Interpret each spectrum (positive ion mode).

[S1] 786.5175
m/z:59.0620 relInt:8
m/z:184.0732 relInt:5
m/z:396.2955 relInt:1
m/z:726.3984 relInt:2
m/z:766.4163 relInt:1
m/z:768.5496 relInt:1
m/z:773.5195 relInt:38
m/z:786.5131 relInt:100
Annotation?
Tentative composition C46H68N5O6+. Another ion of the same compound would help confirm this. RT = 258 s

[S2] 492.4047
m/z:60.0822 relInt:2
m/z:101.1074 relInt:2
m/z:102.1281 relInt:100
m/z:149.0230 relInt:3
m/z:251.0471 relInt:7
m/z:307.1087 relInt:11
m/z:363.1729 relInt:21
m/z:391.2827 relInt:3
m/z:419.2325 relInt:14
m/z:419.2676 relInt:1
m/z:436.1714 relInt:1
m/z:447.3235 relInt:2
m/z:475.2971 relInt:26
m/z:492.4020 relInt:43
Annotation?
Tentative composition C30H54NO4+. This scan alone may not settle the call. RT = 236 s.
Peak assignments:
102.1281 C6H16N+
492.4020 C30H54NO4+ (precursor)

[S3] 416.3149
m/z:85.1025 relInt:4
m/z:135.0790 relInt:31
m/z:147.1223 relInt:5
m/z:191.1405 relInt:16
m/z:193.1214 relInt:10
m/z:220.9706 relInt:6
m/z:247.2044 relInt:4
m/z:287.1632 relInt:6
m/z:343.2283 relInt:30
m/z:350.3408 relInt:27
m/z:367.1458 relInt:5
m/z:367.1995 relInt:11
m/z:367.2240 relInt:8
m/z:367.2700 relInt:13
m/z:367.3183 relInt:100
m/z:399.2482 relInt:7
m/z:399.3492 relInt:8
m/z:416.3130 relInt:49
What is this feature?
Ion formula C26H42NO3+; adduct and structure open. This scan alone may not settle the call. Some main peaks are unassigned, so the spectrum may be mixed. RT = 265 s

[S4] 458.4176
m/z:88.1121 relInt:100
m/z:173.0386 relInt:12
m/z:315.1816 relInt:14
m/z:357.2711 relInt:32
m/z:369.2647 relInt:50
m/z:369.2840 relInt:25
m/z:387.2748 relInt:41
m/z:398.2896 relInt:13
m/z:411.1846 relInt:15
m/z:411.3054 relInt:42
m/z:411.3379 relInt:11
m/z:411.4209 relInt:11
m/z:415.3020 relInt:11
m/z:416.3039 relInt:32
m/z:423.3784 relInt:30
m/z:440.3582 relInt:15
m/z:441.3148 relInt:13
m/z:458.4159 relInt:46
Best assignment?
Tentative composition C27H56NO4+. This scan alone may not settle the call. RT = 257 s

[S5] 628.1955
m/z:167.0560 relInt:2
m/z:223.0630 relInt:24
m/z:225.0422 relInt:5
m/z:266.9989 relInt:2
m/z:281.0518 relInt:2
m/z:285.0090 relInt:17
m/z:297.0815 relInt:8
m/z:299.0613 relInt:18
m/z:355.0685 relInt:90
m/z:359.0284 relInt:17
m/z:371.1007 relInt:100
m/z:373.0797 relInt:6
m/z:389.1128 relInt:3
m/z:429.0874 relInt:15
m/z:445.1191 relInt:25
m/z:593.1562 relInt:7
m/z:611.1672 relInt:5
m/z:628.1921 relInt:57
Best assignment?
Likely siloxane background ion. RT = 237 s

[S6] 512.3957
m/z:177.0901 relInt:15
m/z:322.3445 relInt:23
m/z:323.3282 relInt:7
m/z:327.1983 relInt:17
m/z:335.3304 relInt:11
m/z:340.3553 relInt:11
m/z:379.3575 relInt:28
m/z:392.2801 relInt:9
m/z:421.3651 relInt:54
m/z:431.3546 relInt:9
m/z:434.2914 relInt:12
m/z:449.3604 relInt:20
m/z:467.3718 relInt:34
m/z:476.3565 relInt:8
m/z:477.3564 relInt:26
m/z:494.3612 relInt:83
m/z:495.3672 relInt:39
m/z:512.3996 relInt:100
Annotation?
Losses from the precursor: H2O + NH3 to 477.3564, CH3NO to 467.3718. Formula candidates: C29H54NO6+, score 0.82. If right, neutral C29H50O6, [M+NH4]+. Under C29H54NO6+: fragment formulas: 477.3564 C29H49O5+, 467.3718 C28H51O5+, 449.3604 C28H49O4+, 431.3546 C28H47O3+, 421.3651 C27H49O3+, 379.3575 C25H47O2+, 340.3553 C22H46NO+, 335.3304 C23H43O+, 177.0901 C11H13O2+. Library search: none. RT = 234 s

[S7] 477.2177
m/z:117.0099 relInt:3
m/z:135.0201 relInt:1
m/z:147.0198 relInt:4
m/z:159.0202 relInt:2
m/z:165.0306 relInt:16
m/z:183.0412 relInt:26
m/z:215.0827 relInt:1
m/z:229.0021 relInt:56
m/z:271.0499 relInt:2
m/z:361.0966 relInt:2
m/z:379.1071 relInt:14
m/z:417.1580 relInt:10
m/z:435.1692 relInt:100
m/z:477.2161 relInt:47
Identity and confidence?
Tentative composition C22H39O7P2+. Class: Benzene and substituted derivatives. RT = 240 s.
Peak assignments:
147.0198 C5H8O3P+
165.0306 C5H10O4P+
229.0021 C5H11O6P2+
379.1071 C15H25O7P2+
417.1580 C19H31O6P2+
435.1692 C19H33O7P2+
477.2161 C22H39O7P2+ (precursor)

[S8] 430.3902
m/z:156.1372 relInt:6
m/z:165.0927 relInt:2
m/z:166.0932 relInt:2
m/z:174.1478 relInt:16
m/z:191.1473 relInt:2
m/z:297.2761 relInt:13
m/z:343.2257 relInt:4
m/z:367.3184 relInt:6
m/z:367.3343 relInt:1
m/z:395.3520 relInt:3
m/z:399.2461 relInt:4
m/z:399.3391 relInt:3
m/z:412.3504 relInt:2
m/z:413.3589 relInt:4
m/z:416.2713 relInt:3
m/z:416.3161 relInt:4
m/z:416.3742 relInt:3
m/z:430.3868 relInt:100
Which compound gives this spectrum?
Tentative composition C25H52NO4+. This scan alone may not settle the call. RT = 265 s

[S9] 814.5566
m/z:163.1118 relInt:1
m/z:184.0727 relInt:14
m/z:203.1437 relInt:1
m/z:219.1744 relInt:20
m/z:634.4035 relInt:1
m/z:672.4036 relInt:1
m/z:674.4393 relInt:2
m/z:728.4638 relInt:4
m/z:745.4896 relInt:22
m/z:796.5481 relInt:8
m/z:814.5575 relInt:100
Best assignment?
C44H81NO10P+; most likely C44H80NO10P as [M+H]+. No structure assigned. Class: Glycerophospholipids. This scan alone may not settle the call. RT = 256 s.
Peak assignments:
184.0727 C5H15NO4P+
219.1744 C15H23O+
674.4393 C35H65NO9P+
728.4638 C39H69O10P+•
745.4896 C39H72NO10P+•
796.5481 C44H79NO9P+
814.5575 C44H81NO10P+ (precursor)

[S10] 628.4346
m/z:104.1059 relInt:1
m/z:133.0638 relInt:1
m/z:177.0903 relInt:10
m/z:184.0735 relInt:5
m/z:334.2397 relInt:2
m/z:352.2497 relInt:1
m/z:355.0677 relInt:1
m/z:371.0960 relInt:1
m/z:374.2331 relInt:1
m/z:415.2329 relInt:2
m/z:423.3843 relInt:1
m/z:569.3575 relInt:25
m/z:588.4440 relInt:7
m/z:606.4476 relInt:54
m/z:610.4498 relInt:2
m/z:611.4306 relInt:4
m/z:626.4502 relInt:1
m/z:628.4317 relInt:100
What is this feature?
Tentative composition C32H64NNaO7P+. This scan alone may not settle the call. RT = 262 s

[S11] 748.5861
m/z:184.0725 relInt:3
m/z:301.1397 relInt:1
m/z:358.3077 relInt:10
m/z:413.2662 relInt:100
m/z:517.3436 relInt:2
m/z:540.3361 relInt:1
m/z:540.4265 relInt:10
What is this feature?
Formula candidates: C41H83NO8P+, score 0.73. If right, neutral C41H82NO8P, [M+H]+. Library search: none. RT = 235 s

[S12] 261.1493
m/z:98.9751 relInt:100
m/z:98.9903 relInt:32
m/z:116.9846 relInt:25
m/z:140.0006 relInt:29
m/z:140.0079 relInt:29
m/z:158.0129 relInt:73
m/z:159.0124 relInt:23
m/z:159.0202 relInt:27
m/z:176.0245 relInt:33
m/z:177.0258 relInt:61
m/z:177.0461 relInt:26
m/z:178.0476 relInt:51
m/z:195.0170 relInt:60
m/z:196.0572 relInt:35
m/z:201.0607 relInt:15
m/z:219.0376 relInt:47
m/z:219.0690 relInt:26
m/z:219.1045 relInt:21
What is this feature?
Tentative composition C16H21O3+. Another ion of the same compound would help confirm this. Some main peaks are unassigned, so the spectrum may be mixed. RT = 241 s

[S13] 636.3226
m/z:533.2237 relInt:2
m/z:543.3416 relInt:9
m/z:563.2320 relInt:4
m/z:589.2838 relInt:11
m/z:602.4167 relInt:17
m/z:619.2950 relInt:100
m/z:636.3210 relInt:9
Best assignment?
Losses from the precursor: NH3 to 619.2950. Formula candidates: C29H50NO14+, score 0.52. If right, neutral C29H46O14, [M+NH4]+. Under C29H50NO14+: main product ions: 619.2950 C29H47O14+, 589.2838 C28H45O13+. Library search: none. RT = 261 s

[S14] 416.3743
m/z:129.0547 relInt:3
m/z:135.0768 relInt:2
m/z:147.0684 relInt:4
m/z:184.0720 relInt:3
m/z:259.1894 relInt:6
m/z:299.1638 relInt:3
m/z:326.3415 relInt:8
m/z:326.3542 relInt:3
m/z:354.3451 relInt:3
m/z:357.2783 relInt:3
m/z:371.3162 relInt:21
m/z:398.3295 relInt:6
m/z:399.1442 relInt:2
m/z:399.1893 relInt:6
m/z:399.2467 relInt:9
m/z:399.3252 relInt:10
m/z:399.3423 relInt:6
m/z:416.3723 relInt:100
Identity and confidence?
Tentative composition C24H50NO4+. RT = 255 s

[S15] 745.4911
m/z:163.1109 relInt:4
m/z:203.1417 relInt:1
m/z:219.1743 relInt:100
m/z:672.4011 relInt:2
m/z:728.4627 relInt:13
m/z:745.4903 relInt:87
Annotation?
[M+NH4]+ of C44H61N3O6; best candidate, uncertain: CC(C)(C)c1cc(Cn2c(=O)n(Cc3cc(C(C)(C)C)c(O)c(C(C)(C)C)c3)c(=O)n(Cc3cc(C(C)(C)C)c(O)c(C(C)(C)C)c3)c2=O)ccc1O. Class: Benzene and substituted derivatives. RT = 255 s.
Peak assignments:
219.1743 C15H23O+
728.4627 C44H62N3O6+
745.4903 C44H65N4O6+ (precursor)
Chance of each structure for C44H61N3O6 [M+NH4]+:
CC(C)(C)c1cc(Cn2c(=O)n(Cc3cc(C(C)(C)C)c(O)c(C(C)(C)C)c3)c(=O)n(Cc3cc(C(C)(C)C)c(O)c(C(C)(C)C)c3)c2=O)ccc1O (67%)
not listed (33%)

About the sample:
Species: Mus musculus
Material: plasma
Treatment: maternal Mediterranean high-fat diet, no BPA
Time: 10 months
Study: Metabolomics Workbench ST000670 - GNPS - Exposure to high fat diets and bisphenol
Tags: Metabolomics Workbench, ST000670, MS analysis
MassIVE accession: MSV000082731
